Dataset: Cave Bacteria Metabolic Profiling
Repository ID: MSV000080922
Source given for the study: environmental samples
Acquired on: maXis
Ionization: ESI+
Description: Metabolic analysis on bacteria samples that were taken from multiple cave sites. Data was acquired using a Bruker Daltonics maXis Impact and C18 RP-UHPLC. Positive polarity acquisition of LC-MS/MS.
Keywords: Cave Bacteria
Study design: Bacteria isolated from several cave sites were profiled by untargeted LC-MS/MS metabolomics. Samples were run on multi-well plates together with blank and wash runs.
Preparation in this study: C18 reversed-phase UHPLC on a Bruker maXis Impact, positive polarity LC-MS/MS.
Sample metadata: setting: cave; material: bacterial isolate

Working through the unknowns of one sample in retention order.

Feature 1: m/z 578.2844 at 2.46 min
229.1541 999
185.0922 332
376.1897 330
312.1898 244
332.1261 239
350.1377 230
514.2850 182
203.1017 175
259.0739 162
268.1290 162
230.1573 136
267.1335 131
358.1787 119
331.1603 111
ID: C24H44N5O9S+; most likely C24H43N5O9S as [M+H]+. No structure assigned.
Peak assignments: 185.0922 C8H13N2O3+ | 203.1017 C8H15N2O4+ | 229.1541 C11H21N2O3+ | 267.1335 C13H19N2O4+ | 268.1290 C12H18N3O4+

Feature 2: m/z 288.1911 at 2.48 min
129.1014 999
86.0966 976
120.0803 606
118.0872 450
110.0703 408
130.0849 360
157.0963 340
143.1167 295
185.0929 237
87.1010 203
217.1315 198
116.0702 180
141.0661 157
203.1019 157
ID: C13H26N3O4+; most likely C13H25N3O4 as [M+H]+. No structure assigned. This scan alone may not settle the call.
Chance of each structure for C13H25N3O4 [M+H]+: Ile-Gly-Val, CCC(C)C(N)C(=O)NCC(=O)NC(C(=O)O)C(C)C 0.11 | Leu-Gly-Val, CC(C)CC(N)C(=O)NCC(=O)NC(C(=O)O)C(C)C 0.09 | not listed 0.80
Peak assignments: 86.0966 C5H12N+ | 110.0703 C5H8N3+ | 116.0702 C5H10NO2+ | 118.0872 C5H12NO2+ | 120.0803 C8H10N+ | 129.1014 C6H13N2O+ | 130.0849 C6H12NO2+ | 141.0661 C6H9N2O2+ | 143.1167 C7H15N2O+ | 157.0963 C7H13N2O2+ | 185.0929 C8H13N2O3+ | 203.1019 C8H15N2O4+ (loss of C5H11N)

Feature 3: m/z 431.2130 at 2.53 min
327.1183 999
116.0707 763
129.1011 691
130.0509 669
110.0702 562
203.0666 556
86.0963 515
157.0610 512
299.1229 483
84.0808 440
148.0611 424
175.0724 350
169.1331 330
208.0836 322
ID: C18H31N4O8+; most likely C18H30N4O8 as [M+H]+. No structure assigned. This scan alone may not settle the call.
Peak assignments: 84.0808 C5H10N+ | 86.0963 C5H12N+ | 110.0702 C5H8N3+ | 116.0707 C5H10NO2+ | 129.1011 C6H13N2O+ | 130.0509 C5H8NO3+ | 148.0611 C5H10NO4+ | 157.0610 C6H9N2O3+ | 169.1331 C9H17N2O+ | 175.0724 C6H11N2O4+ | 203.0666 C7H11N2O5+ | 208.0836 C7H14NO6+ | 327.1183 C14H19N2O7+

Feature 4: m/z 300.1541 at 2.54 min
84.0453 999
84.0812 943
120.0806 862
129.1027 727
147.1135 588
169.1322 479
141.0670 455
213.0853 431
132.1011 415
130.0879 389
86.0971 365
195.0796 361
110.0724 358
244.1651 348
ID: Candidate ion formulas, none certain: C13H22N3O5+ 0.72. If right, neutral C13H21N3O5, [M+H]+. Assuming C13H22N3O5+: peaks explained: 244.1651 C11H22N3O3+, 213.0853 C9H13N2O4+, 169.1322 C9H17N2O+, 147.1135 C6H15N2O2+, 141.0670 C6H9N2O2+, 132.1011 C6H14NO2+, 130.0879 C6H12NO2+, 129.1027 C6H13N2O+, 120.0806 C8H10N+, 110.0724 C5H8N3+, 86.0971 C5H12N+, 84.0812 C5H10N+, 84.0453 C4H6NO+. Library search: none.

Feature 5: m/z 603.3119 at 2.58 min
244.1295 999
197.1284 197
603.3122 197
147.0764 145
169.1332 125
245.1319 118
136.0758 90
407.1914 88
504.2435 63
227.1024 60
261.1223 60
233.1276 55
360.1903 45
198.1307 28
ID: Likely CC(C)C(N)C(=O)N1CCCC1C(=O)NC(Cc1ccc(O)cc1)C(=O)N1CCCC1C(=O)NC(CCC(N)=O)C(=O)O or a close isomer (C29H42N6O8, [M+H]+). Likely class: Polypeptides.
Chance of each structure for C29H42N6O8 [M+H]+: CC(C)C(N)C(=O)N1CCCC1C(=O)NC(Cc1ccc(O)cc1)C(=O)N1CCCC1C(=O)NC(CCC(N)=O)C(=O)O 0.78 | not listed 0.22
Peak assignments: 136.0758 C8H10NO+ | 147.0764 C5H11N2O3+ | 169.1332 C9H17N2O+ | 197.1284 C10H17N2O2+ | 233.1276 C13H17N2O2+ | 244.1295 C10H18N3O4+ | 504.2435 C24H34N5O7+ (loss of C5H9NO) | 603.3122 C29H43N6O8+ precursor

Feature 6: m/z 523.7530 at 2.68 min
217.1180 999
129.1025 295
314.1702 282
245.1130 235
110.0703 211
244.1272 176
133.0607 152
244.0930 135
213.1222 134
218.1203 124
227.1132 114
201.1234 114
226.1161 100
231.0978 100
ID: Formula: undetermined. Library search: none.

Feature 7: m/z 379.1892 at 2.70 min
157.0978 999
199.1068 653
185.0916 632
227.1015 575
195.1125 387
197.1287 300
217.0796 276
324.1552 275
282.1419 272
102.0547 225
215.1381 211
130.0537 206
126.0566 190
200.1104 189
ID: Low-mass fragments fit 126.0566 C6H8NO2+, 102.0547 C4H8NO2+. Candidate ion formulas, none certain: C16H31N2O6S+ 0.13. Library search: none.

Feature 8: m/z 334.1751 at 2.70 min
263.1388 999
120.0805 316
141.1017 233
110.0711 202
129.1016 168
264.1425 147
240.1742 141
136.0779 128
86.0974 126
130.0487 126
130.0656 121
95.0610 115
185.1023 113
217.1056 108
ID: [M+H]+ of C17H23N3O4; a weak lead is Ala-Pro-Phe, CC(N)C(=O)N1CCCC1C(=O)NC(Cc1ccccc1)C(=O)O or something close to it. This scan alone may not settle the call.
Chance of each structure for C17H23N3O4 [M+H]+: Ala-Pro-Phe, CC(N)C(=O)N1CCCC1C(=O)NC(Cc1ccccc1)C(=O)O 0.56 | not listed 0.44
Peak assignments: 86.0974 C5H12N+ | 95.0610 C5H7N2+ | 110.0711 C5H8N3+ | 120.0805 C8H10N+ | 129.1016 C6H13N2O+ | 130.0487 C5H8NO3+ | 130.0656 C9H8N+ | 141.1017 C7H13N2O+ | 263.1388 C14H19N2O3+ (loss of C3H5NO)
